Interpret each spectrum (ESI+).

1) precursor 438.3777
89.0596 999
107.0699 29
133.0856 817
151.0961 66 C6H15O4+
177.1119 136
195.1224 61 C8H19O5+
239.1485 917 C10H23O6+
315.1265 49
Ion C23H52NO6+, likely [M+NH4]+ of C23H48O6; structure open. Class: Organooxygen compounds. (p = 0.89). Retention time: 363 s.
Possible structures for C23H48O6 [M+NH4]+ (probability): 2-[2-[2-[2-(2-tridecoxyethoxy)ethoxy]ethoxy]ethoxy]ethanol, CCCCCCCCCCCCCOCCOCCOCCOCCOCCO 0.20 | CCCCCCCCCCCC(C)OCCOCCOCCOCCOCCO (in silico) 0.11 | something else 0.69

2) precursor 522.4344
116.0691 37
133.9453 37
134.9587 36
145.1221 999 C8H17O2+
184.0744 41
304.2070 36
319.2370 37
377.1751 36
447.3455 192
Ion C28H60NO7+, likely [M+NH4]+ of C28H56O7; structure open. This scan alone may not settle the call. (p = 0.90). Retention time: 365 s.

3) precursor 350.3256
89.0595 653
107.0701 48 C4H11O3+
133.0856 113
151.0962 999 C6H15O4+
Tentatively 2-[2-(2-tridecoxyethoxy)ethoxy]ethanol, CCCCCCCCCCCCCOCCOCCOCCO or a related isomer (C19H40O4, [M+NH4]+). Class: Organooxygen compounds. (p = 0.50). Retention time: 365 s.
Possible structures for C19H40O4 [M+NH4]+ (probability): 2-[2-(2-tridecoxyethoxy)ethoxy]ethanol, CCCCCCCCCCCCCOCCOCCOCCO 0.50 | 2-[2-(2-tridecan-2-yloxyethoxy)ethoxy]ethanol, CCCCCCCCCCCC(C)OCCOCCOCCO 0.09 | something else 0.41

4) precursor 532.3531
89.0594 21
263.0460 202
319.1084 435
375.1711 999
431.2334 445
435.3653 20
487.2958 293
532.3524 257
Neutral losses: C2H7N to 487.2958. Candidate ion formulas, none certain: C31H51NO4P+ (96% of fragment height). Retention time: 366 s.

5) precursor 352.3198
81.0699 585 C6H9+
83.0855 209 C6H11+
93.0696 93 C7H9+
95.0853 666 C7H11+
97.1009 140 C7H13+
107.0854 112 C8H11+
109.1009 401 C8H13+
121.1009 132 C9H13+
123.1165 210 C9H15+
135.1165 101 C10H15+
137.1322 103 C10H17+
149.1320 65 C11H17+
153.1271 76 C10H17O+
187.1474 72 C14H19+
307.2979 76 C21H39O+
317.2829 169 C22H37O+
335.2934 999 C22H39O2+
352.3205 232 precursor
A weak lead: FA 22:3, C22H38O2, [M+NH4]+. (p = 0.55). Retention time: 367 s.

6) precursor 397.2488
81.0699 133 C6H9+
83.0855 51 C6H11+
95.0854 232 C7H11+
107.0851 57 C8H11+
109.1010 182 C8H13+
111.1165 171 C8H15+
119.0854 133 C9H11+
121.1008 56 C9H13+
123.1164 49 C9H15+
135.1166 53 C10H15+
149.1326 38
175.0153 793 C8H8KO2+
231.0776 999 C12H16KO2+
287.1400 175 C16H24KO2+
335.2937 37
352.3214 44
361.3080 59
379.3134 127
Best ion formula, uncertain: C24H38KO2+. Another ion of the same compound would help confirm this. (p = 0.75). Retention time: 367 s.

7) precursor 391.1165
81.0698 26 C6H9+
83.0854 8
95.0853 30 C7H11+
107.0855 9
109.1009 25
121.1008 20
135.1167 9
149.0230 121 C8H5O3+
149.1323 17
167.0337 9
307.1328 10
309.1510 26
327.1617 32
373.3093 19
376.0933 343 C22H16O6+•
391.1169 999 precursor
Best ion formula, uncertain: C23H19O6+. (p = 0.84). Retention time: 375 s.

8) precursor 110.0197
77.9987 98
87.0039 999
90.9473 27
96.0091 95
Likely magnesium adduct ion: MgC2H4N3O+. This scan alone may not settle the call. (p = 0.90). Retention time: 377 s.

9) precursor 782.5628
81.0699 169 C6H9+
83.0855 56 C6H11+
86.0964 156
89.0596 275 C4H9O2+
93.0697 38
95.0854 181 C7H11+
107.0853 37
109.1009 83 C8H13+
121.1007 35
133.0856 198 C6H13O3+
146.9814 313
177.1120 36
184.0730 121 C9H12O4+•
307.2620 999 C20H35O2+
577.5181 46 C37H69O4+
599.4997 149 C39H67O4+
723.4908 110
782.5637 124 precursor
Ion C40H80NO13+, likely [M+NH4]+ of C40H76O13; structure open. (p = 0.77). Retention time: 377 s.
Possible structures for C40H76O13 [M+NH4]+ (probability): CCCCCC=CCC=CCCCCCCCC(=O)OCCOCCOCCOCCOCCOCCOCCOCCOCCOCCOCCO (in silico) 0.20 | something else 0.80

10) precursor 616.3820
83.0491 486 C5H7O+
149.0595 82 C9H9O2+
163.1113 289 C11H15O+
219.1743 436 C15H23O+
221.1167 367 C13H17O3+
243.1377 89 C16H19O2+
265.1054 154 C14H17O5+
283.1165 145 C14H19O6+
285.1470 124 C18H21O3+
321.1682 430 C18H25O5+
323.1850 257 C18H27O5+
339.1798 133 C18H27O6+
431.1676 158 C23H27O8+
469.2208 199
487.2307 104 C27H35O8+
525.2831 999
543.2921 333 C31H43O8+
581.3484 198 C35H49O7+
Ion C35H54NO8+, likely [M+NH4]+ of C35H50O8; structure open. (p = 0.81). Retention time: 378 s.

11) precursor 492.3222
185.9979 182
251.0461 419 C12H12O4P+
307.1081 549 C16H20O4P+
363.1712 999 C20H28O4P+
419.2335 417 C24H36O4P+
475.2958 144 C28H44O4P+
Tentatively bis(2,4-ditert-butylphenyl) hydrogen phosphate, CC(C)(C)c1ccc(OP(=O)(O)Oc2ccc(C(C)(C)C)cc2C(C)(C)C)c(C(C)(C)C)c1 (C28H43O4P, [M+NH4]+). Class: Organic phosphoric acids and derivatives. (p = 0.63). Retention time: 379 s.
Possible structures for C28H43O4P [M+NH4]+ (probability): bis(2,4-ditert-butylphenyl) hydrogen phosphate, CC(C)(C)c1ccc(OP(=O)(O)Oc2ccc(C(C)(C)C)cc2C(C)(C)C)c(C(C)(C)C)c1 0.63 | bis(2,6-ditert-butylphenyl) hydrogen phosphate, CC(C)(C)c1cccc(C(C)(C)C)c1OP(=O)(O)Oc1c(C(C)(C)C)cccc1C(C)(C)C 0.04 | bis(3,5-ditert-butylphenyl) hydrogen phosphate, CC(C)(C)c1cc(OP(=O)(O)Oc2cc(C(C)(C)C)cc(C(C)(C)C)c2)cc(C(C)(C)C)c1 0.03 | something else 0.30

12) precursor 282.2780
81.0698 280 C6H9+
83.0855 390 C6H11+
95.0853 312 C7H11+
97.0646 136 C6H9O+
97.1010 431 C7H13+
100.0754 136 C5H10NO+
107.0853 137 C8H11+
109.1010 195 C8H13+
111.0802 149 C7H11O+
111.1165 177 C8H15+
114.0911 153 C6H12NO+
121.1008 193 C9H13+
128.1066 116 C7H14NO+
135.1165 268 C10H15+
149.1322 203 C11H17+
247.2415 381 C18H31+
265.2518 295 C18H33O+
282.2783 999 precursor
A weak lead: FA 18:1 amide, C18H35NO, [M+H]+. (p = 0.52). Retention time: 380 s.

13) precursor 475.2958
251.0461 750 C12H12O4P+
307.1082 664 C16H20O4P+
363.1713 999 C20H28O4P+
419.2335 168 C24H36O4P+
Tentatively bis(2,4-ditert-butylphenyl) hydrogen phosphate, CC(C)(C)c1ccc(OP(=O)(O)Oc2ccc(C(C)(C)C)cc2C(C)(C)C)c(C(C)(C)C)c1 (C28H43O4P, [M+H]+). Class: Organic phosphoric acids and derivatives. (p = 0.51). Retention time: 381 s.
Possible structures for C28H43O4P [M+H]+ (probability): bis(2,4-ditert-butylphenyl) hydrogen phosphate, CC(C)(C)c1ccc(OP(=O)(O)Oc2ccc(C(C)(C)C)cc2C(C)(C)C)c(C(C)(C)C)c1 0.51 | something else 0.49

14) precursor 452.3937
81.0696 27
89.0596 999
93.0694 22
95.0855 52 C7H11+
101.0597 142 C5H9O2+
107.0700 22
109.1012 22
119.0699 82 C5H11O3+
121.1011 23
123.1163 21
133.0857 696
151.0962 75 C6H15O4+
177.1120 188
195.1220 56 C8H19O5+
211.1173 120 C8H19O6+
239.1485 866 C10H23O6+
Likely CCCCCCCCCCCCCCOCCOCCOCCOCCOCCO or a close isomer (C24H50O6, [M+NH4]+). Class: Organooxygen compounds. (p = 0.73). Retention time: 383 s.
Possible structures for C24H50O6 [M+NH4]+ (probability): CCCCCCCCCCCCCCOCCOCCOCCOCCOCCO 0.73 | something else 0.27

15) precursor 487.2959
164.0161 21
263.0461 382 C13H12O4P+
319.1085 517 C17H20O4P+
375.1713 999 C21H28O4P+
431.2336 191 C25H36O4P+
487.2887 20
Tentatively CC(C)(C)c1cc2c(c(C(C)(C)C)c1)OP(=O)(O)Oc1c(cc(C(C)(C)C)cc1C(C)(C)C)C2 (C29H43O4P, [M+H]+). Class: Organic phosphoric acids and derivatives. (p = 0.54). Retention time: 384 s.
Possible structures for C29H43O4P [M+H]+ (probability): CC(C)(C)c1cc2c(c(C(C)(C)C)c1)OP(=O)(O)Oc1c(cc(C(C)(C)C)cc1C(C)(C)C)C2 0.54 | CC(C)(C)c1ccc2c(C(C)(C)C)c1Cc1c(C(C)(C)C)ccc(c1C(C)(C)C)OP(=O)(O)O2 0.04 | COP1(=O)Oc2c(cc(C(C)(C)C)cc2C(C)(C)C)-c2cc(C(C)(C)C)cc(C(C)(C)C)c2O1 0.04 | CC(C)(C)c1cc2c(c(C(C)(C)C)c1)Cc1c(cc(C(C)(C)C)cc1C(C)(C)C)OP(=O)(O)O2 0.04 | something else 0.34

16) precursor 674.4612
83.0490 108 C5H7O+
101.0594 52 C5H9O2+
107.0488 139 C7H7O+ hydroxybenzyl
149.0593 118 C9H9O2+
159.0800 33
161.0804 60 C7H13O4+
163.1112 280 C11H15O+
219.1738 142 C15H23O+ (*Cc1cc(C(C)(C)C)c(O)c(C(C)(C)C)c1)
267.1217 999 C14H19O5+
323.1842 896 C18H27O5+
379.2469 41 C22H35O5+
415.1739 366
433.1844 210 C23H29O8+
471.2364 289
489.2467 153 C27H37O8+
527.2987 322
545.3086 47 C31H45O8+
583.3620 29
Likely CC(C)(C)c1cc(CCC(=O)OCC(CO)(CO)COC(=O)CCc2cc(C(C)(C)C)c(O)c(C(C)(C)C)c2)cc(C(C)(C)C)c1O (C39H60O8, [M+NH4]+). Class: Benzene and substituted derivatives. (p = 0.77). Retention time: 387 s.
Possible structures for C39H60O8 [M+NH4]+ (probability): CC(C)(C)c1cc(CCC(=O)OCC(CO)(CO)COC(=O)CCc2cc(C(C)(C)C)c(O)c(C(C)(C)C)c2)cc(C(C)(C)C)c1O 0.77 | something else 0.23

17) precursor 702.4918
83.0494 66 C5H7O+
101.0595 29
107.0487 106 C7H7O+
149.0598 51 C9H9O2+
161.0809 30
163.1114 170 C11H15O+
219.1748 83 C15H23O+
259.1687 74 C17H23O2+
267.1219 999 C14H19O5+
323.1845 943 C18H27O5+
379.2465 59 C22H35O5+
415.1743 487
433.1841 304 C23H29O8+
471.2374 409
489.2469 270 C27H37O8+
527.2997 502
545.3074 137 C31H45O8+
702.4948 280 precursor
Tentatively COCC(COC)(COC(=O)CCc1cc(C(C)(C)C)c(O)c(C(C)(C)C)c1)COC(=O)CCc1cc(C(C)(C)C)c(O)c(C(C)(C)C)c1 or a related isomer (C41H64O8, [M+NH4]+). (p = 0.51). Retention time: 388 s.

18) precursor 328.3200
81.0699 117 C6H9+
83.0854 101 C6H11+
85.1011 121 C6H13+
95.0853 160 C7H11+
97.1010 116 C7H13+
109.1010 127 C8H13+
111.1165 47 C8H15+
123.1166 55 C9H15+
137.1323 16
310.3095 196 C20H40NO+
311.2934 803 C20H39O2+
328.3201 999 precursor
Likely NAE 18:0, CCCCCCCCCCCCCCCCCC(=O)NCCO or a close isomer (C20H41NO2, [M+H]+). Class: Organonitrogen compounds. (p = 0.82). Retention time: 391 s.
Possible structures for C20H41NO2 [M+H]+ (probability): NAE 18:0, CCCCCCCCCCCCCCCCCC(=O)NCCO 0.82 | something else 0.18

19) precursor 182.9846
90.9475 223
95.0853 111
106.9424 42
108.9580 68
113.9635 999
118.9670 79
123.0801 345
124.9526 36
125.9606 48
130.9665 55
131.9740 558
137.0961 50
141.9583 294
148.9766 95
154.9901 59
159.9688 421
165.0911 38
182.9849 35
Reads as inorganic or metal-containing ion. This scan alone may not settle the call. (p = 0.78). Retention time: 397 s.

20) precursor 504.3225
263.0461 198 C13H12O4P+
319.1086 431 C17H20O4P+
375.1714 999 C21H28O4P+
431.2337 440 C25H36O4P+
487.2963 282 C29H44O4P+
Tentatively CC(C)(C)c1cc2c(c(C(C)(C)C)c1)OP(=O)(O)Oc1c(cc(C(C)(C)C)cc1C(C)(C)C)C2 (C29H43O4P, [M+NH4]+). (p = 0.63). Retention time: 399 s.
Possible structures for C29H43O4P [M+NH4]+ (probability): CC(C)(C)c1cc2c(c(C(C)(C)C)c1)OP(=O)(O)Oc1c(cc(C(C)(C)C)cc1C(C)(C)C)C2 0.63 | something else 0.37

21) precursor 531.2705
91.0541 28
119.0853 999 C9H11+
133.0645 138 C9H9O+
Ion C31H40NaO6+, likely [M+Na]+ of C31H40O6; structure open. Another ion of the same compound would help confirm this. (p = 0.75). Retention time: 401 s.

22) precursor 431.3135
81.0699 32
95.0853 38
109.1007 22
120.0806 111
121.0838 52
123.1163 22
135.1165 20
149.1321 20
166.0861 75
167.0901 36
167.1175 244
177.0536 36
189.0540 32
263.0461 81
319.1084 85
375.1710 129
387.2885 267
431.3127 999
Small ions: 167.1175 C9H15N2O+, 149.1321 C11H17+, 135.1165 C10H15+, 123.1163 C9H15+, 120.0806 C8H10N+, 109.1007 C8H13+, 95.0853 C7H11+, 81.0699 C6H9+. Retention time: 403 s.

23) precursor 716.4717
83.0491 71 C5H7O+
107.0490 169 C7H7O+
149.0589 78 C9H9O2+
163.1114 264 C11H15O+
219.1738 192 C15H23O+
252.0334 48 C7H10NO9+
259.1692 68 C17H23O2+
260.1714 67
309.1319 999 C16H21O6+
339.2892 59 C21H39O3+
365.1947 552 C20H29O6+
409.8552 51
415.1743 194 C23H27O7+
457.1863 402
471.2346 58
475.1964 229 C25H31O9+
513.2471 205
569.3095 87
Ion C41H66NO9+, likely [M+NH4]+ of C41H62O9; structure open. (p = 0.90). Retention time: 406 s.
Possible structures for C41H62O9 [M+NH4]+ (probability): CC(=O)OCC(CO)(COC(=O)CCc1cc(C(C)(C)C)c(O)c(C(C)(C)C)c1)COC(=O)CCc1cc(C(C)(C)C)c(O)c(C(C)(C)C)c1 (in silico) 0.18 | something else 0.82

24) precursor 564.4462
81.0699 26
83.0855 29
89.0595 42
97.1011 31
133.0855 26
309.2778 999 C20H37O2+
339.2492 35
340.2543 47
435.3444 33
449.3591 180
493.3480 27
520.3906 22
Likely CCCCCCCCC=CCCCCCCCC(=O)OCCOCCOCCOCCOCCOCCO or a close isomer (C30H58O8, [M+NH4]+). Class: Fatty Acyls. (p = 0.73). Retention time: 408 s.
Possible structures for C30H58O8 [M+NH4]+ (probability): CCCCCCCCC=CCCCCCCCC(=O)OCCOCCOCCOCCOCCOCCO 0.73 | something else 0.27

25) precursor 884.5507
83.0491 201 C5H7O+
107.0490 234 C7H7O+
107.0853 293 C8H11+
163.1116 328 C11H15O+
165.0907 319 C10H13O2+
193.0856 374 C11H13O3+
203.1068 189 C13H15O2+
219.1741 588 C15H23O+
259.1688 999 C17H23O2+
415.1736 214 C23H27O7+
459.2002 739 C25H31O8+
515.2630 319 C29H39O8+
527.2999 157 C31H43O7+
607.2527 542
625.2635 421
663.3146 255
681.3235 188
737.3900 201
Best ion formula, uncertain: C50H78NO12+. (p = 0.63). Retention time: 409 s.

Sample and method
Organism: Homo sapiens
Mass spectrometer: Q Exactive
Preparation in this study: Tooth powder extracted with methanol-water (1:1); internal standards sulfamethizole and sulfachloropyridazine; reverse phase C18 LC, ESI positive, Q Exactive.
Extract: methanol-water (1:1)
Clinical group: no disease reported
Method: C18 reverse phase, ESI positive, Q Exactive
Material: tooth powder
Project: phase2 1000 teeth
